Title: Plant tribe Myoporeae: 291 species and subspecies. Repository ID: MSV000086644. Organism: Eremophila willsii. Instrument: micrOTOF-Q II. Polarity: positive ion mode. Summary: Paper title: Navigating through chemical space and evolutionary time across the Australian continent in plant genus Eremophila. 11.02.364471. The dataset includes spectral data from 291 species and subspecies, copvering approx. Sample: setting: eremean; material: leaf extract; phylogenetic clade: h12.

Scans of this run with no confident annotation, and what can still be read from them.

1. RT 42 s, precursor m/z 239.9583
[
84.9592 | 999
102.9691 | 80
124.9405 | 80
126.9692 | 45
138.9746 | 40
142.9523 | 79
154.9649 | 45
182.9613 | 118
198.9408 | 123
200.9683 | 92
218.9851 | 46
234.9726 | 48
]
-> Reads as inorganic or metal-containing ion.

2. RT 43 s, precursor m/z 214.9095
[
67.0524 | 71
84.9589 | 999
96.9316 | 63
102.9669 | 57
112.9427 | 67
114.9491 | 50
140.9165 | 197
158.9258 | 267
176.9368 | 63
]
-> Reads as inorganic or metal-containing ion.

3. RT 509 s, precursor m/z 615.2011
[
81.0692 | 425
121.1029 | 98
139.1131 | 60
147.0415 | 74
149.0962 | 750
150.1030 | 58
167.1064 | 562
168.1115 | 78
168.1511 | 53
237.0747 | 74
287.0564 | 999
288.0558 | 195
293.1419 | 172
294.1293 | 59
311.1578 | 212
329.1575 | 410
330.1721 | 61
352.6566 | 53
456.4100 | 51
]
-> C31H35O13+; most likely C31H34O13 as [M+H]+. No structure assigned. A better scan would help confirm this.
Peak formulas, by exact mass: m/z 329.1575 C16H25O7+ | m/z 287.0564 C15H11O6+ | m/z 237.0747 C12H13O5+ | m/z 167.1064 C10H15O2+ | m/z 149.0962 C10H13O+ | m/z 139.1131 C9H15O+ | m/z 121.1029 C9H13+ | m/z 81.0692 C6H9+
Ranked candidates for C31H34O13 [M+H]+: CC(C)(O)C1CC=C(C(=O)OCC2OC(Oc3c(-c4ccc(O)cc4)oc4cc(O)cc(O)c4c3=O)C(O)C(O)C2O)CC1: 15% | something else: 85%

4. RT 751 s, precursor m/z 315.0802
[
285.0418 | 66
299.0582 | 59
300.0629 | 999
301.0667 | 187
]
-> Reads as metal adduct ion.

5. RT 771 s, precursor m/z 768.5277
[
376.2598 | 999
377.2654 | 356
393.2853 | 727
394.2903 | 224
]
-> Best ion formula, uncertain: C42H70N7O6+. Another ion of the same compound would help confirm this.

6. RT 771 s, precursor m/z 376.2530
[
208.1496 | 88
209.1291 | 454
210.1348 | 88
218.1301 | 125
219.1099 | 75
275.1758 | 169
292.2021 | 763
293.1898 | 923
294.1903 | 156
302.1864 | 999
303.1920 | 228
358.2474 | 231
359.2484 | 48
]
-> Best ion formula, uncertain: C21H34N3O3+.
Peak formulas, by exact mass: m/z 358.2474 C21H32N3O2+ loss of H2O | m/z 302.1864 C17H24N3O2+ loss of C4H10O | m/z 292.2021 C16H26N3O2+ loss of C5H8O | m/z 275.1758 C16H23N2O2+ loss of C5H11NO | m/z 209.1291 C11H17N2O2+ loss of C10H17NO
Ranked candidates for C21H33N3O3 [M+H]+: CC(C)(C)C(=O)Nc1cc(NC(=O)C(C)(C)C)cc(NC(=O)C(C)(C)C)c1: 43% | CC(C)CC(=O)Nc1cc(NC(=O)C(C)(C)C)cc(NC(=O)C(C)(C)C)c1: 4% | something else: 53%

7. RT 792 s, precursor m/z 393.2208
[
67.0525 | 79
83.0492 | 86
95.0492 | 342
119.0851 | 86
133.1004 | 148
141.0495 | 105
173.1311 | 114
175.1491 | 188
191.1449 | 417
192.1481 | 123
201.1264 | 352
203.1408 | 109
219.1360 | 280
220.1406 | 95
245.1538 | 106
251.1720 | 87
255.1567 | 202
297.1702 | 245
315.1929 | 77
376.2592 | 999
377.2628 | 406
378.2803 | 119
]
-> Best ion formula, uncertain: C29H29O+. Possibly formed in the source. Much of the strong signal is not assigned to this ion.

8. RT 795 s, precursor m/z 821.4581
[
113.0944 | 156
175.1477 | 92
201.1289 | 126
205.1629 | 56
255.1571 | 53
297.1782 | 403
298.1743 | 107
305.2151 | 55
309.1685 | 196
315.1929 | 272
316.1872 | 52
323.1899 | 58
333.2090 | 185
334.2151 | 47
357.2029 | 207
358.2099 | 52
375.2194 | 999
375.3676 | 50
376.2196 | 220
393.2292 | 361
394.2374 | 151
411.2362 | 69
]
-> Best ion formula, uncertain: C44H69O14+. A better scan would help confirm this.
Peak formulas, by exact mass: m/z 393.2292 C22H33O6+ | m/z 375.2194 C22H31O5+ | m/z 357.2029 C22H29O4+ | m/z 333.2090 C20H29O4+ | m/z 315.1929 C20H27O3+ | m/z 309.1685 C17H25O5+ | m/z 255.1571 C14H23O4+ | m/z 201.1289 C14H17O+ | m/z 175.1477 C13H19+ | m/z 113.0944 C7H13O+
Ranked candidates for C22H34O7 [2M+H]+: Forskolin, C=CC1(C)CC(=O)C2(O)C(C)(O1)C(OC(C)=O)C(O)C1C(C)(C)CCC(O)C12C: 30% | Isoforskolin, C=CC1(C)CC(=O)C2(O)C(C)(O1)C(O)C(OC(C)=O)C1C(C)(C)CCC(O)C12C: 8% | something else: 62%

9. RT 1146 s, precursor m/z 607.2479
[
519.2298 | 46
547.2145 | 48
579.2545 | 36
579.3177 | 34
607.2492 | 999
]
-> Best ion formula, uncertain: C32H40NaO10+. A better scan would help confirm this.
Peak formulas, by exact mass: m/z 607.2492 precursor | m/z 579.2545 C31H40NaO9+ loss of CO | m/z 519.2298 C29H36NaO7+ loss of C3H4O3

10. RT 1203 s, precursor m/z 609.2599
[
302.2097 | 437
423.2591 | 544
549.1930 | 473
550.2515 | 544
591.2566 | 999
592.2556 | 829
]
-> Best ion formula, uncertain: C32H42NaO10+. A better scan would help confirm this.
Peak formulas, by exact mass: m/z 591.2566 C32H40NaO9+ loss of H2O

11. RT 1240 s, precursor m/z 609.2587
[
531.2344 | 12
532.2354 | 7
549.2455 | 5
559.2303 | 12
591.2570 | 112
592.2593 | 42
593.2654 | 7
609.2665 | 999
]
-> Best ion formula, uncertain: C32H42NaO10+. A better scan would help confirm this.
Peak formulas, by exact mass: m/z 609.2665 precursor | m/z 591.2570 C32H40NaO9+ loss of H2O | m/z 549.2455 C30H38NaO8+ loss of C2H4O2

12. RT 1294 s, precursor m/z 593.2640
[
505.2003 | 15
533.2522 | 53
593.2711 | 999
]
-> Best ion formula, uncertain: C32H42NaO9+. A better scan would help confirm this.

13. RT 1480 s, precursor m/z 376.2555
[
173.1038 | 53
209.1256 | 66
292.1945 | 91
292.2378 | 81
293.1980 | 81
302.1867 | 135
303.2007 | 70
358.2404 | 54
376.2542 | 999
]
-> [M+H]+ of C21H33N3O3; best candidate, uncertain: CC(C)(C)C(=O)Nc1cc(NC(=O)C(C)(C)C)cc(NC(=O)C(C)(C)C)c1. Likely class: Benzene and substituted derivatives. A better scan would help confirm this.
Peak formulas, by exact mass: m/z 302.1867 C17H24N3O2+ loss of C4H10O | m/z 292.2378 C17H30N3O+ loss of C4H4O2
Ranked candidates for C21H33N3O3 [M+H]+: CC(C)(C)C(=O)Nc1cc(NC(=O)C(C)(C)C)cc(NC(=O)C(C)(C)C)c1: 65% | something else: 35%

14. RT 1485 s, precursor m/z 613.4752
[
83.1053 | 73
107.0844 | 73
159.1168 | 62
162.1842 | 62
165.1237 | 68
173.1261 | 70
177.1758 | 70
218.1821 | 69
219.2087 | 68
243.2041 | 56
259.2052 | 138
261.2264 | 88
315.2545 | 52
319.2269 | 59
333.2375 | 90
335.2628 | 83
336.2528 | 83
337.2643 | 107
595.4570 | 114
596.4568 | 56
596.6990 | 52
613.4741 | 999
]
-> Best ion formula, uncertain: C39H65O5+. A better scan would help confirm this.

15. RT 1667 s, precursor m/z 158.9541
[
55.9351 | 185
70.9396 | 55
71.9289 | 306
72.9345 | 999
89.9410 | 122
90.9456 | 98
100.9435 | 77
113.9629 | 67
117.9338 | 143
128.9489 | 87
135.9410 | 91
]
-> Reads as inorganic or metal-containing ion.

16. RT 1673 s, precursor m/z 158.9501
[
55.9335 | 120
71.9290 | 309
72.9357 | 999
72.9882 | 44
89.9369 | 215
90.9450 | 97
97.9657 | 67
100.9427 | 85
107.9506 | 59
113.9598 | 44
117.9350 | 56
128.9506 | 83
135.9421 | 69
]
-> Reads as inorganic or metal-containing ion.

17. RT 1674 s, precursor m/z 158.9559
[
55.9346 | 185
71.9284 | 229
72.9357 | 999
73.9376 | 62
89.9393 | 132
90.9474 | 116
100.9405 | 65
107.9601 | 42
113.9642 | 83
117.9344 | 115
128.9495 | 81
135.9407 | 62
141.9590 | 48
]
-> Reads as inorganic or metal-containing ion.

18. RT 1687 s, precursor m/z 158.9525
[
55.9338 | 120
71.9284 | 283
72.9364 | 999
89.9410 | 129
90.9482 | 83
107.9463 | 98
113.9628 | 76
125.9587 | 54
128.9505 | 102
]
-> Reads as inorganic or metal-containing ion.
